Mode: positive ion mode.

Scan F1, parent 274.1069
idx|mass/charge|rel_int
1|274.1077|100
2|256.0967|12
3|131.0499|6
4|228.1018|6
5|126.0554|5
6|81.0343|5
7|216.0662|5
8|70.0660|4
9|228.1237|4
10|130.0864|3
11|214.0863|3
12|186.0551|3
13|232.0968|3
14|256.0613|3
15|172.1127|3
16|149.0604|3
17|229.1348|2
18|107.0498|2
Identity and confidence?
Ion C15H16NO4+, likely [M+H]+ of C15H15NO4; structure open. Confidence 0.73. Observed at 8.1 min.

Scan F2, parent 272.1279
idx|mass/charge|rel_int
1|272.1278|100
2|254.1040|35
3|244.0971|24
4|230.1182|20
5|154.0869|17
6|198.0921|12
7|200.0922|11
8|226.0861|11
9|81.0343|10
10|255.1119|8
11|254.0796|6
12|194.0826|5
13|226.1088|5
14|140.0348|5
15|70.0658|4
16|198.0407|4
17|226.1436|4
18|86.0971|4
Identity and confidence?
Best ion formula, uncertain: C16H18NO3+. Confidence 0.56. Observed at 8.1 min.

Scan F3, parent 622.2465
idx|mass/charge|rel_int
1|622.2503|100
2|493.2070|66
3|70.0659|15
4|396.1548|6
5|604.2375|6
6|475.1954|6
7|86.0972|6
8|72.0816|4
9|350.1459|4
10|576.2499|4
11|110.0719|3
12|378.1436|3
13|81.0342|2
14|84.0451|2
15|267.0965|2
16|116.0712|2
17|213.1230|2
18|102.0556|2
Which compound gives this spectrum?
Ion C29H37N5NaO9+, likely [M+Na]+ of C29H37N5O9; structure open. Another ion of the same compound would help confirm this. Confidence 0.72. Observed at 8.1 min.

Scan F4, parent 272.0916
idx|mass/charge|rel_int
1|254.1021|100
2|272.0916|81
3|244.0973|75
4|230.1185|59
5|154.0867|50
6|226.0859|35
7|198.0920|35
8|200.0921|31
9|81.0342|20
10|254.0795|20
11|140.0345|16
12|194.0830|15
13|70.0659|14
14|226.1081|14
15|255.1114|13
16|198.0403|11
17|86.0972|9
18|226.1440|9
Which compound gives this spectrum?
Best ion formula, uncertain: C15H14NO4+. Observed at 8.1 min.

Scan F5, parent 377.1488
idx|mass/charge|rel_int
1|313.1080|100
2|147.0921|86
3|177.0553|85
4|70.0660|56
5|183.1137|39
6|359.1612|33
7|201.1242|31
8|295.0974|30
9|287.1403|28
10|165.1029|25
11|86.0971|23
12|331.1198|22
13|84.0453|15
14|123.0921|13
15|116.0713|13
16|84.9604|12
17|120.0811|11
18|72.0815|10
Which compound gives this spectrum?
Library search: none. No formula scored well. Small ions: 165.1029 C9H13N2O+, 147.0921 C9H11N2+, 70.0660 C4H8N+. Often a marker: 70.0660 (proline immonium); isomers are possible. Observed at 8.1 min.

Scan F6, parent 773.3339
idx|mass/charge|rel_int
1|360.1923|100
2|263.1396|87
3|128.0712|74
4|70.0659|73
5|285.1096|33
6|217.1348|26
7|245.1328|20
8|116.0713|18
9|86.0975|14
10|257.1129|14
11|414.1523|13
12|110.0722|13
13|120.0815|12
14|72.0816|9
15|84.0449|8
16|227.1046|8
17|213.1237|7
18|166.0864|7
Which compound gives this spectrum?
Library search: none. No formula scored well. Small ions: 128.0712 C6H10NO2+, 116.0713 C5H10NO2+, 70.0659 C4H8N+. Often a marker: 70.0659 (proline immonium); isomers are possible. Observed at 8.1 min.

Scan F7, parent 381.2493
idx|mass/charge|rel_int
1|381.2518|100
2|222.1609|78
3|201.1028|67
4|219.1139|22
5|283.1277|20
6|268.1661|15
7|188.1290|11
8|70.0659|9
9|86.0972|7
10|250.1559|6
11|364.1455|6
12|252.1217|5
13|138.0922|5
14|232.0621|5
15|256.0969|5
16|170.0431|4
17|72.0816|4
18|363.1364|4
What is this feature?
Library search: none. Candidate ion formulas, none certain: C19H33N4O4+, score 0.39. Small ions: 138.0922 C8H12NO+, 86.0972 C5H12N+, 70.0659 C4H8N+. Observed at 8.1 min.

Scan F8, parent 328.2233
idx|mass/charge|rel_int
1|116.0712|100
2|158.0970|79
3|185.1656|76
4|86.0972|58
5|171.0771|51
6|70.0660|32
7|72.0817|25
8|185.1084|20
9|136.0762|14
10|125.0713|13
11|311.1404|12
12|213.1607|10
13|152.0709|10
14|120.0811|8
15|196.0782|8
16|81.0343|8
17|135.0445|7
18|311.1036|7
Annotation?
[M+H]+ of C16H29N3O4; a weak lead is Val-Ile-Pro, CCC(C)C(NC(=O)C(N)C(C)C)C(=O)N1CCCC1C(=O)O or something close to it. Class: Carboxylic acids and derivatives. Confidence 0.50. Observed at 8.1 min.

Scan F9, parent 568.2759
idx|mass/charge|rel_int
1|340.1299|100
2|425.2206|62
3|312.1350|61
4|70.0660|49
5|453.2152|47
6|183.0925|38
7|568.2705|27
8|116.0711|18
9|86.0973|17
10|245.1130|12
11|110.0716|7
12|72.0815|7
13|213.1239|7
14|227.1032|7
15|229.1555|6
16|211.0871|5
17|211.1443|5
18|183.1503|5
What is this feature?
Ion C29H38N5O7+, likely [M+H]+ of C29H37N5O7; structure open. Confidence 0.86. Observed at 8.1 min.

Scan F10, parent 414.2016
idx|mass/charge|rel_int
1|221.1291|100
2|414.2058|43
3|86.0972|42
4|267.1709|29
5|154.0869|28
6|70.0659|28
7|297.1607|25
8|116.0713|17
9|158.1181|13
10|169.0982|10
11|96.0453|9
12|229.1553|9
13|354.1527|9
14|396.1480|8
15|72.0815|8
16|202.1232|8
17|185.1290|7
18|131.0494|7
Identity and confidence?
Ion C22H28N3O5+, likely [M+H]+ of C22H27N3O5; structure open. Confidence 0.71. Observed at 8.1 min.

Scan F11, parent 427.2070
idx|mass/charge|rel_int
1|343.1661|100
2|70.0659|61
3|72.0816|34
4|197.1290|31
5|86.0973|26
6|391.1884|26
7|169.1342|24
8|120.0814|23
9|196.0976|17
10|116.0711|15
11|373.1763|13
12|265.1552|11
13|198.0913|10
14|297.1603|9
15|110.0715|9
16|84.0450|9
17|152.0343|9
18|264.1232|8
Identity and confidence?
Ion C20H31N2O8+, likely [M+H]+ of C20H30N2O8; structure open. Confidence 0.84. Observed at 8.1 min.

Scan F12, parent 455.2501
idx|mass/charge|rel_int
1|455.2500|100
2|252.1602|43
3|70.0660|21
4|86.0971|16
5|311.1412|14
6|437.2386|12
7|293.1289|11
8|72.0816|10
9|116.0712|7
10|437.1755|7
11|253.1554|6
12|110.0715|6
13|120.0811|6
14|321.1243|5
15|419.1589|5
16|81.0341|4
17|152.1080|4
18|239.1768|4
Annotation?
Best ion formula, uncertain: C21H35N4O7+. Confidence 0.72. Observed at 8.1 min.

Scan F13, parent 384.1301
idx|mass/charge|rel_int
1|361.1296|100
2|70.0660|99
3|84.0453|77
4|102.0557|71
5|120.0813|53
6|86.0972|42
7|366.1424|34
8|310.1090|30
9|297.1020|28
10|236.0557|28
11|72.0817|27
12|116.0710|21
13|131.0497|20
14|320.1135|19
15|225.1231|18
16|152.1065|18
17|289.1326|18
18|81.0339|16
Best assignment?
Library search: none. No formula scored well. Small ions: 102.0557 C4H8NO2+, 84.0453 C4H6NO+, 70.0660 C4H8N+. Often a marker: 84.0453 (glutamate or glutamine fragment), 70.0660 (proline immonium); isomers are possible. Observed at 8.1 min.

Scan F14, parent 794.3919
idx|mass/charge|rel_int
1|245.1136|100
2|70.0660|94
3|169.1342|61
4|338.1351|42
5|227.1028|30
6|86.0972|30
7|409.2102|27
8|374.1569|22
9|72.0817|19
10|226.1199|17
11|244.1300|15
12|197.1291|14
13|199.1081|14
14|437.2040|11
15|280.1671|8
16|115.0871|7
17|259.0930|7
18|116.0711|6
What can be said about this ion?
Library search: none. No formula scored well. Small ions: 169.1342 C9H17N2O+, 86.0972 C5H12N+, 70.0660 C4H8N+. Often a marker: 86.0972 (leucine or isoleucine immonium), 70.0660 (proline immonium); isomers are possible. Observed at 8.1 min.

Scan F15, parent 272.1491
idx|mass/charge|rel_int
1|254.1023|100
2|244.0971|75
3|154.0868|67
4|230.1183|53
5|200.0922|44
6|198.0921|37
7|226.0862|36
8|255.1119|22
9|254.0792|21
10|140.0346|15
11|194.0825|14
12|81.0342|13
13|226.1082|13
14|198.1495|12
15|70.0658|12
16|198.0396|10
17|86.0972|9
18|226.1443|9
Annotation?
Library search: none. No formula scored well. Neutral losses: C2H6O to 226.1082, C2H2O3 to 198.1495. Small ions: 154.0868 C8H12NO2+, 140.0346 C6H6NO3+, 81.0342 C5H5O+. Observed at 8.1 min.

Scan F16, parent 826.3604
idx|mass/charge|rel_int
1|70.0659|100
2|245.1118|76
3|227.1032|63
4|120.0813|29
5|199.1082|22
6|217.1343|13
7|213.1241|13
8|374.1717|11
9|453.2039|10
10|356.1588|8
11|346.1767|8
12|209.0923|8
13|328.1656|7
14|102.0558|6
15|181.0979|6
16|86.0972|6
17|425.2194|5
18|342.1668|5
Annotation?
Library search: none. No formula scored well. Small ions: 120.0813 C8H10N+, 102.0558 C4H8NO2+, 70.0659 C4H8N+. Often a marker: 120.0813 (phenylalanine immonium), 70.0659 (proline immonium); isomers are possible. Observed at 8.1 min.

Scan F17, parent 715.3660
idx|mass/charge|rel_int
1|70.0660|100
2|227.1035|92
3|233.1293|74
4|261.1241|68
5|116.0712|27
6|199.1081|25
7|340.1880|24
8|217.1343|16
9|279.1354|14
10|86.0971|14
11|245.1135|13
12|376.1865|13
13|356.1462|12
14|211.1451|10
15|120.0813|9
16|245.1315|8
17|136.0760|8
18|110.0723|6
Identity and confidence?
[M+H]+ of C35H50N6O10; a weak lead is CC(C)CC(NC(=O)C1CCCN1C(=O)C(Cc1ccc(O)cc1)NC(=O)C1CCCN1C(=O)C(N)CCC(=O)O)C(=O)N1CCCC1C(=O)O or something close to it. Confidence 0.51. Observed at 8.1 min.

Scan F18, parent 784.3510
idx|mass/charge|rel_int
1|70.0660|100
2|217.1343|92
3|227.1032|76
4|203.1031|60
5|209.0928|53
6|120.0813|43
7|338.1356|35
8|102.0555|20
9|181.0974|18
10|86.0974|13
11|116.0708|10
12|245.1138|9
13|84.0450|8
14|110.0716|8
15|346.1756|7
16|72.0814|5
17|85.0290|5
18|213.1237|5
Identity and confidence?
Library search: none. No formula scored well. Small ions: 120.0813 C8H10N+, 102.0555 C4H8NO2+, 70.0660 C4H8N+. Often a marker: 120.0813 (phenylalanine immonium), 70.0660 (proline immonium); isomers are possible. Observed at 8.1 min.

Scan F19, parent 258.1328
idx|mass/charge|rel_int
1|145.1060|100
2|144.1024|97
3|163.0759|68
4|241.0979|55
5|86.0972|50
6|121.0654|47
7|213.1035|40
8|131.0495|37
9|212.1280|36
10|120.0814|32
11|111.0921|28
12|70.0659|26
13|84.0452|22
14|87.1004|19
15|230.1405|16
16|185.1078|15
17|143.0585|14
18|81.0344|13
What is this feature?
Best ion formula, uncertain: C12H20NO5+. This scan alone may not settle the call. Confidence 0.73. Observed at 8.1 min.

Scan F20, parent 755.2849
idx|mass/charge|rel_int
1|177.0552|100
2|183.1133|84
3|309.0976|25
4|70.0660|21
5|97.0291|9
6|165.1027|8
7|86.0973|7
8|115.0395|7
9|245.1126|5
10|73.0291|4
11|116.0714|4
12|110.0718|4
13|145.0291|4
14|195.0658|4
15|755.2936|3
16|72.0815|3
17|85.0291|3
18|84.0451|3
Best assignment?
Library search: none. No formula scored well. Small ions: 165.1027 C9H13N2O+, 97.0291 C5H5O2+, 70.0660 C4H8N+. Often a marker: 70.0660 (proline immonium); isomers are possible. Observed at 8.1 min.

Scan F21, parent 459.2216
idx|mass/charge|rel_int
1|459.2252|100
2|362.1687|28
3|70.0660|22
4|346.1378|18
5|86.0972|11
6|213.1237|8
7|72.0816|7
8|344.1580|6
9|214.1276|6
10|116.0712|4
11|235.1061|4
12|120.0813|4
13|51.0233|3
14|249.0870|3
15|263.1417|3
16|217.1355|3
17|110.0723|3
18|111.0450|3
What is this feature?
Ion C21H32N4NaO6+, likely [M+Na]+ of C21H32N4O6; structure open. Another ion of the same compound would help confirm this. Confidence 0.74. Observed at 8.1 min.

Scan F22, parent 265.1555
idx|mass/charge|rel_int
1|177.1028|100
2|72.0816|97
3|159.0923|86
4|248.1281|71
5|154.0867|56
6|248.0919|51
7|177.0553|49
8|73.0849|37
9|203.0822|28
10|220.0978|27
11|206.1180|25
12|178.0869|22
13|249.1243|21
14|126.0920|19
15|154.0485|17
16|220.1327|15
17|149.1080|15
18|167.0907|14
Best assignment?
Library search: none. Candidate ion formulas, none certain: C14H21N2O3+, score 0.40. Neutral losses: C2H7N to 220.0978. Small ions: 159.0923 C10H11N2+, 154.0867 C8H12NO2+, 72.0816 C4H10N+. Often a marker: 159.0923 (tryptophan immonium); isomers are possible. Observed at 8.1 min.

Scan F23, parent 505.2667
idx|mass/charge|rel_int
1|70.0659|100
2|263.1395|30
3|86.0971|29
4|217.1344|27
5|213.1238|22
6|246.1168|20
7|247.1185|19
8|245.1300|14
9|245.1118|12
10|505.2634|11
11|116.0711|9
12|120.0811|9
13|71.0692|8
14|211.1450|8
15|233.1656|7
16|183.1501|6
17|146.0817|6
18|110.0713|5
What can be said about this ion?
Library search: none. Candidate ion formulas, none certain: C23H42N2O8P+, score 0.31. Small ions: 116.0711 C5H10NO2+, 86.0971 C5H12N+, 70.0659 C4H8N+. Often a marker: 86.0971 (leucine or isoleucine immonium), 70.0659 (proline immonium); isomers are possible. Observed at 8.1 min.

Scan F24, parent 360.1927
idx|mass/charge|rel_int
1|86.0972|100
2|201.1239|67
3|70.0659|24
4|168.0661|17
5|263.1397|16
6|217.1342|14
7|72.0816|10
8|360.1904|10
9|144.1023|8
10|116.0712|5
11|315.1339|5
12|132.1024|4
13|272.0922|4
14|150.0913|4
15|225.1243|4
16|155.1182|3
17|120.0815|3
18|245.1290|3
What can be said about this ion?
Ion C19H26N3O4+, likely [M+H]+ of C19H25N3O4; structure open. This scan alone may not settle the call. Confidence 0.73. Observed at 8.1 min.
Ranked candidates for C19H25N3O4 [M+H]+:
- Pro-Pro-Phe, O=C(O)C(Cc1ccccc1)NC(=O)C1CCCN1C(=O)C1CCCN1: 0.27
- other: 0.73

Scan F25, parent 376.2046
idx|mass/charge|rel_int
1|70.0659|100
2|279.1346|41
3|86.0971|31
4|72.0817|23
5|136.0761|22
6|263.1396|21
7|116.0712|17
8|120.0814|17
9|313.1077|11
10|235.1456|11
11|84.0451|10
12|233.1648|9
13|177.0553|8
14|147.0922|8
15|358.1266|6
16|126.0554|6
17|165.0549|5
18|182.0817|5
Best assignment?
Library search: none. No formula scored well. Small ions: 86.0971 C5H12N+, 72.0817 C4H10N+, 70.0659 C4H8N+. Often a marker: 86.0971 (leucine or isoleucine immonium), 70.0659 (proline immonium); isomers are possible. Observed at 8.1 min.

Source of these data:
Source given for the study: cereal vinegar sediment (food)
Acquired on: Q Exactive HF-X
Preparation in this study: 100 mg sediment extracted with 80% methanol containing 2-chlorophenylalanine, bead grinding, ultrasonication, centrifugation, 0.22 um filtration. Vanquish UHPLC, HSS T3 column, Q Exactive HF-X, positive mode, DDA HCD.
Material: cereal vinegar sediment
Extract: 80% methanol
Method: positive mode, HSS T3, Q Exactive HF-X
Data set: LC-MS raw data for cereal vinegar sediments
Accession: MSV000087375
